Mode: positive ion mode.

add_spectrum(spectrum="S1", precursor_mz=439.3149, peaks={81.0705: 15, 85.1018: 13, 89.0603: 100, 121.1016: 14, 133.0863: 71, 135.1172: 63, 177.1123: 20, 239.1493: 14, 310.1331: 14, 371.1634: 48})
Ion formula probably C22H44N2NaO5+. Another ion of the same compound would help confirm this. (p = 0.75). Observed at 1.1 min. Collision energy 27.5.

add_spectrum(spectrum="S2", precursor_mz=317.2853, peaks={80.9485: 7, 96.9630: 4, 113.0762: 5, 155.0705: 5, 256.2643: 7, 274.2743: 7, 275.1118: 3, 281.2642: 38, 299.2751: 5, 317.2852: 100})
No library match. No confident formula. Mass differences fit H2O to 299.2751, 2 H2O to 281.2642. Observed at 1.1 min. Collision energy 27.5.

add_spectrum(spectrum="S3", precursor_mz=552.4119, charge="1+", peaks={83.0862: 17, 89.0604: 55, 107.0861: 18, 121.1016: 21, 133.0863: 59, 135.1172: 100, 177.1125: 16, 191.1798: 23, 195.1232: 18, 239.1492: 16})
Ion formula probably C28H58NO9+. (p = 0.64). Observed at 1.1 min. Collision energy 27.5.

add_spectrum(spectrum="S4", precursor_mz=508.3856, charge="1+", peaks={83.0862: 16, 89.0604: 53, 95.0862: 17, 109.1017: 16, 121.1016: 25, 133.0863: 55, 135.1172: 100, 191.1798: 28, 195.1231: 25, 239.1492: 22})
C26H54NO8+; most likely C26H50O8 as [M+NH4]+. No structure assigned. (p = 0.78). Observed at 1.1 min. Collision energy 27.5.

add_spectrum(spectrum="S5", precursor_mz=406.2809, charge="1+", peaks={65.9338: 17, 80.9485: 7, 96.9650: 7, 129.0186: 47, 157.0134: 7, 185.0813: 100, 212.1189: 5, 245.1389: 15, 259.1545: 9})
[M+NH4]+ of C20H36O7; a weak lead is CCCCCCOC(=O)C(O)(CC(=O)OCCCC)CC(=O)OCCCC or something close to it. (p = 0.52). Observed at 1.1 min. Collision energy 27.5.
Structure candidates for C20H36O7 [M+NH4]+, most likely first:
CCCCCCOC(=O)C(O)(CC(=O)OCCCC)CC(=O)OCCCC (41%)
CCCCCCOC(=O)CC(O)(CC(=O)OCCCC)C(=O)OCCCC (in silico) (7%)
other (52%)

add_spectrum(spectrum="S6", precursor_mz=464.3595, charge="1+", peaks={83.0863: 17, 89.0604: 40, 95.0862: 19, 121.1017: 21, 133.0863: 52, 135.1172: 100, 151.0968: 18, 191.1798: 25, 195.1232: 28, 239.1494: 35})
Ion formula probably C24H50NO7+. The call may need more than this one scan. (p = 0.81). Observed at 1.1 min. Collision energy 27.5.
Structure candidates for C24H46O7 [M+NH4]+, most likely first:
Tetraethylene glycol di(2-ethylhexanoate), CCCCC(CC)C(=O)OCCOCCOCCOCCOC(=O)C(CC)CCCC (48%)
2-[2-[2-(2-octanoyloxyethoxy)ethoxy]ethoxy]ethyl octanoate, CCCCCCCC(=O)OCCOCCOCCOCCOC(=O)CCCCCCC (3%)
other (49%)

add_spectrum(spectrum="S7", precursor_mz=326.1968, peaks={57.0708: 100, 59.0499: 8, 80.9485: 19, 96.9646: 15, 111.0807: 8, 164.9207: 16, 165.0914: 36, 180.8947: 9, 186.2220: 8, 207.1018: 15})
C17H28NO5+; most likely C17H24O5 as [M+NH4]+. No structure assigned. (p = 0.78) The spectrum may be mixed. Observed at 1.1 min. Collision energy 27.5.

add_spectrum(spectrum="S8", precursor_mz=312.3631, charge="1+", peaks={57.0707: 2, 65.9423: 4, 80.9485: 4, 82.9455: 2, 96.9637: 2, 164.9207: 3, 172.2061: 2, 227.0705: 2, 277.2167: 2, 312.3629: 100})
Ion formula probably C21H46N+. A better scan would help confirm this. Observed at 1.1 min. Collision energy 27.5.

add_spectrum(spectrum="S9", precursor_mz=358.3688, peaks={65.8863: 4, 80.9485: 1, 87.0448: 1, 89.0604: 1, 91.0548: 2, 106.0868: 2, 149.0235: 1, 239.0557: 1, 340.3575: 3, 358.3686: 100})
Ion formula probably C22H48NO2+. The spectrum may be mixed. Observed at 1.1 min. Collision energy 27.5.

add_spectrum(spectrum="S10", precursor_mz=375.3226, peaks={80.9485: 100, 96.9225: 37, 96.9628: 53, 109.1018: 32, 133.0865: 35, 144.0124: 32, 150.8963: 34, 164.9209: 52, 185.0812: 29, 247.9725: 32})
Ion formula probably C20H43N2O4+. Another ion of the same compound would help confirm this. Some main peaks are unassigned, so the spectrum may be mixed. Observed at 1.1 min. Collision energy 27.5.

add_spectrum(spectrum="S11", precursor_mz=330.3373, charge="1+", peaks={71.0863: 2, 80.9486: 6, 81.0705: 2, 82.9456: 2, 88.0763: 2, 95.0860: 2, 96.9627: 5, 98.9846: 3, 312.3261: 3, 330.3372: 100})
Ion formula probably C20H44NO2+. Observed at 1.1 min. Collision energy 27.5.

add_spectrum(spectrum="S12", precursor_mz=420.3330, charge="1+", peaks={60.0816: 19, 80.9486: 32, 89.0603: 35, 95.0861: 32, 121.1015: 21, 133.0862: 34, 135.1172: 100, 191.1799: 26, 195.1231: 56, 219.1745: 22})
Ion formula probably C22H46NO6+. (p = 0.62). Observed at 1.1 min. Collision energy 27.5.

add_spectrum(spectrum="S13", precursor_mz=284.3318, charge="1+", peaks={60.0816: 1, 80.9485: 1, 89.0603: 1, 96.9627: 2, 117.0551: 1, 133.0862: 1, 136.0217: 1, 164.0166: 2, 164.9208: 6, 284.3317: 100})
Ion formula probably C19H42N+. The call may need more than this one scan. Observed at 1.1 min. Collision energy 27.5.

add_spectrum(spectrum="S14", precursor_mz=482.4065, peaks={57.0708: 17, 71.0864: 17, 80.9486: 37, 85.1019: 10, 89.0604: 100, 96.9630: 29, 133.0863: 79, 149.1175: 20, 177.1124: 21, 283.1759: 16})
C25H56NO7+; most likely C25H52O7 as [M+NH4]+. No structure assigned. (p = 0.87). Observed at 1.2 min. Collision energy 27.5.
Structure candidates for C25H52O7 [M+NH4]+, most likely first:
CCCCCCCCCCCCCOCCOCCOCCOCCOCCOCCO (22%)
CCCCCCCCCCCC(C)OCCOCCOCCOCCOCCOCCO (in silico) (6%)
other (72%)

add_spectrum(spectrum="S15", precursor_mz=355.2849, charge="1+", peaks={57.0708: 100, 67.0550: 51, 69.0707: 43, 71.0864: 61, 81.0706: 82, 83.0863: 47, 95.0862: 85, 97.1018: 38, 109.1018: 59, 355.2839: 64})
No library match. Candidate ion formulas, none certain: C21H39O4+ (88% of fragment height). Top candidate: [M+H]+ of C21H38O4. Fragments with one fitting formula: 109.1018 C8H13+, 95.0862 C7H11+, 83.0863 C6H11+, 81.0706 C6H9+, 71.0864 C5H11+, 69.0707 C5H9+, 67.0550 C5H7+, 57.0708 C4H9+. Observed at 1.2 min. Collision energy 27.5.

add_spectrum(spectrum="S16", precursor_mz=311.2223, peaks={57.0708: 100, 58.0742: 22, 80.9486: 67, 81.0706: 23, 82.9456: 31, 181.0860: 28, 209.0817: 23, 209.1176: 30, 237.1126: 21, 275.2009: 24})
The ion is C18H31O4+. A better scan would help confirm this. (p = 0.95) The spectrum may be mixed. Observed at 1.2 min. Collision energy 27.5.

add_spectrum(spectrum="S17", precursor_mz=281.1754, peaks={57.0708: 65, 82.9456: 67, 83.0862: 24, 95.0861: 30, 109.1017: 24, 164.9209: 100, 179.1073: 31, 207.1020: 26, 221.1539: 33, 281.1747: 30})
C16H25O4+; most likely C16H24O4 as [M+H]+. No structure assigned. (p = 0.78) The spectrum may be mixed. Observed at 1.2 min. Collision energy 27.5.

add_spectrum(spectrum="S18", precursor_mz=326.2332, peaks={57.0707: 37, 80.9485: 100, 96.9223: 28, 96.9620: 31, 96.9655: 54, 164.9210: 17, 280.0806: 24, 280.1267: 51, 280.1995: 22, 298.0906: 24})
Ion formula probably C18H32NO4+. A better scan would help confirm this. The spectrum may be mixed. Observed at 1.2 min. Collision energy 27.5.

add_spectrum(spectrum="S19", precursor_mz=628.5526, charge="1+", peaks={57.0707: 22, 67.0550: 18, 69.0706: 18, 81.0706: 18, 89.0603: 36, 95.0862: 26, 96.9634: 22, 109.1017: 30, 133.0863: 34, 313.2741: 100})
The ion is C37H74NO6+. (p = 0.95). Observed at 1.2 min. Collision energy 27.5.

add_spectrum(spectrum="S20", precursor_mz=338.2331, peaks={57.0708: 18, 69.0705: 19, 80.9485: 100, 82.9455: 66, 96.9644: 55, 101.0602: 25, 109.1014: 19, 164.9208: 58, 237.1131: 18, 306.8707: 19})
The ion is C19H32NO4+. Another ion of the same compound would help confirm this. Some main peaks are unassigned, so the spectrum may be mixed. Observed at 1.2 min. Collision energy 27.5.

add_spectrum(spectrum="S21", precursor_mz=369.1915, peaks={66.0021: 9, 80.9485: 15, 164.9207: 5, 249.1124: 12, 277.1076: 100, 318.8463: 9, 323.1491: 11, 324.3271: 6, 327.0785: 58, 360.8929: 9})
C19H29O7+; most likely C19H28O7 as [M+H]+. No structure assigned. Some main peaks are unassigned, so the spectrum may be mixed. The spectrum may be mixed. Observed at 1.2 min. Collision energy 27.5.

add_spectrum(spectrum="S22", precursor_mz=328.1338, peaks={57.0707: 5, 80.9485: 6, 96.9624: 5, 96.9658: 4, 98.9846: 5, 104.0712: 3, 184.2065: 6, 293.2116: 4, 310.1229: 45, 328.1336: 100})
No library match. No confident formula. Fragments with one fitting formula: 104.0712 C4H10NO2+, 57.0707 C4H9+. The spectrum may be mixed. Observed at 1.2 min. Collision energy 27.5.

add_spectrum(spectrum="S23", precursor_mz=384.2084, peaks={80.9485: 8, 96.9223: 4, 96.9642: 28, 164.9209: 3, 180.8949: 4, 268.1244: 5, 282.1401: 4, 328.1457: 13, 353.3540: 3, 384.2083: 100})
The ion is C18H32NaO7+. The selected precursor is its M+1 isotope peak. Observed at 1.2 min. Collision energy 27.5.

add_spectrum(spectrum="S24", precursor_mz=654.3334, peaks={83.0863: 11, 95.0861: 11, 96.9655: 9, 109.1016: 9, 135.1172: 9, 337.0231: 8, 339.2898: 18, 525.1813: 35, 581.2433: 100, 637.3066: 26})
Ion formula probably C33H54NO8P2+. The call may need more than this one scan. Observed at 1.2 min. Collision energy 27.5.

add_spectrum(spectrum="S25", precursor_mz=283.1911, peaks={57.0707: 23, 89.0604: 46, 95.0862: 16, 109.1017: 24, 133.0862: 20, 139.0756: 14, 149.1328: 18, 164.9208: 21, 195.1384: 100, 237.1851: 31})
C16H27O4+; most likely C16H26O4 as [M+H]+. No structure assigned. (p = 0.87) The spectrum may be mixed. Observed at 1.3 min. Collision energy 27.5.

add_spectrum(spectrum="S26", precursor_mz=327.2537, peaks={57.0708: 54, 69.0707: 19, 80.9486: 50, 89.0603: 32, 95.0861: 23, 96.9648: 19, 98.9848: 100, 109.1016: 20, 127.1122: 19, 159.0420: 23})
Ion formula probably C19H35O4+. May be an in-source fragment. (p = 0.56) The spectrum may be mixed. Observed at 1.3 min. Collision energy 27.5.

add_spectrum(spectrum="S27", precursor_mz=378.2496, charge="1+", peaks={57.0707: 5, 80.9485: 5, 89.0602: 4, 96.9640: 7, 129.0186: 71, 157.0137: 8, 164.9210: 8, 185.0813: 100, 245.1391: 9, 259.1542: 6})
Likely Tributyl citrate, CCCCOC(=O)CC(O)(CC(=O)OCCCC)C(=O)OCCCC (C18H32O7, [M+NH4]+). (p = 0.73). Observed at 1.3 min. Collision energy 27.5.
Structure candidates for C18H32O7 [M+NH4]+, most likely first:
Tributyl citrate, CCCCOC(=O)CC(O)(CC(=O)OCCCC)C(=O)OCCCC (73%)
tris(2-methylpropyl) 2-hydroxypropane-1,2,3-tricarboxylate, CC(C)COC(=O)CC(O)(CC(=O)OCC(C)C)C(=O)OCC(C)C (5%)
dibutyl 2-(1-butylperoxyethenyl)-2-hydroxybutanedioate, C=C(OOCCCC)C(O)(CC(=O)OCCCC)C(=O)OCCCC (3%)
other (19%)

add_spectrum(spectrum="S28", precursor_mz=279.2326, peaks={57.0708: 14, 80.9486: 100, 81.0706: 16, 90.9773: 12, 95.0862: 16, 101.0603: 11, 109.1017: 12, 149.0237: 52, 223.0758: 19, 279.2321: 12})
The ion is C18H31O2+. Some main peaks are unassigned, so the spectrum may be mixed. The spectrum may be mixed. Observed at 1.3 min. Collision energy 27.5.

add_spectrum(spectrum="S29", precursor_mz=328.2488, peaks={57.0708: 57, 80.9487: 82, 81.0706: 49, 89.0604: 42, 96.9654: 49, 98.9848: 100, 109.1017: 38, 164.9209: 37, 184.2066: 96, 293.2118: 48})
The ion is C18H34NO4+. A better scan would help confirm this. (p = 0.96) The spectrum may be mixed. Observed at 1.3 min. Collision energy 27.5.

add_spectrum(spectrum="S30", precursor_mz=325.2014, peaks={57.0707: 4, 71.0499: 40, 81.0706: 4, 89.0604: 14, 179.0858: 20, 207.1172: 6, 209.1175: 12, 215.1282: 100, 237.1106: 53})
C18H29O5+; most likely C18H28O5 as [M+H]+. No structure assigned. A better scan would help confirm this. (p = 0.71) The spectrum may be mixed. Observed at 1.4 min. Collision energy 27.5.

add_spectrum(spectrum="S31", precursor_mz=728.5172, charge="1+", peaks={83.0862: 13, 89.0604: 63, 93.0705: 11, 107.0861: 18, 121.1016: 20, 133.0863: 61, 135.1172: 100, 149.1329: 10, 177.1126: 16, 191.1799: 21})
Ion formula probably C36H74NO13+. The call may need more than this one scan. (p = 0.81). Observed at 1.4 min. Collision energy 27.5.
Structure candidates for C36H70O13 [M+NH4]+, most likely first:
CCCCCCCCCC(=O)OCCOCCOCCOCCOCCOCCOCCOCCOCCOCCOC(=O)CCCCC (12%)
CCCCC(CC)C(=O)OCCOCCOCCOCCOCCOCCOCCOCCOCCOCCOC(=O)C(CC)CCCC (8%)
CCCCCCCC(=O)OCCOCCOCCOCCOCCOCCOCCOCCOCCOCCOC(=O)C(CC)CCCC (4%)
other (76%)

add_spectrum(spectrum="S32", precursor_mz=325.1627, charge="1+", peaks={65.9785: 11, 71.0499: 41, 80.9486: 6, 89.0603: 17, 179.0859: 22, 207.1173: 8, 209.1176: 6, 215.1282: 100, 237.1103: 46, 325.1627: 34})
Likely Tributyrin (C4:0), CCCC(=O)OCC(COC(=O)CCC)OC(=O)CCC (C15H26O6, [M+Na]+). Likely class: Glycerolipids. (p = 0.83). Observed at 1.4 min. Collision energy 27.5.
Structure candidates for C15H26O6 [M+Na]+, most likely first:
Tributyrin (C4:0), CCCC(=O)OCC(COC(=O)CCC)OC(=O)CCC (83%)
1,1-di(butanoyloxy)propyl butanoate, CCCC(=O)OC(CC)(OC(=O)CCC)OC(=O)CCC (4%)
2,3-bis(2-methylpropanoyloxy)propyl 2-methylpropanoate, CC(C)C(=O)OCC(COC(=O)C(C)C)OC(=O)C(C)C (3%)
other (10%)

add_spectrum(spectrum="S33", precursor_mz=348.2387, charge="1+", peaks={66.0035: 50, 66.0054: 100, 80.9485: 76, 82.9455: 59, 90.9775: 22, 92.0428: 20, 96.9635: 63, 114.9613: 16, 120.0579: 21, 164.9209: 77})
Ion formula probably C17H34NO6+. The call may need more than this one scan. Some main peaks are unassigned, so the spectrum may be mixed. Observed at 1.4 min. Collision energy 27.5.

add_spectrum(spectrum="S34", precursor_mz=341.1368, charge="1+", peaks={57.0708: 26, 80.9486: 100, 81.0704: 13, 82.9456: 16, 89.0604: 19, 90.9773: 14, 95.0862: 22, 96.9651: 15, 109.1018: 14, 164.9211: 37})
The ion is C15H26KO6+. Another ion of the same compound would help confirm this. Observed at 1.4 min. Collision energy 27.5.

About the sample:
Organism or sample type: Homo sapiens
Mass spectrometer: Thermo Q Exactive Orbitrap
Preparation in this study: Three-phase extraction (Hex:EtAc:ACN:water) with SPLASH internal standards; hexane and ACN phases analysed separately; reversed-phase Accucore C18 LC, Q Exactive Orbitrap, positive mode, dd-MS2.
Clinical group: healthy
Extract: hexane phase (neutral lipids)
Material: adipose tissue
Sample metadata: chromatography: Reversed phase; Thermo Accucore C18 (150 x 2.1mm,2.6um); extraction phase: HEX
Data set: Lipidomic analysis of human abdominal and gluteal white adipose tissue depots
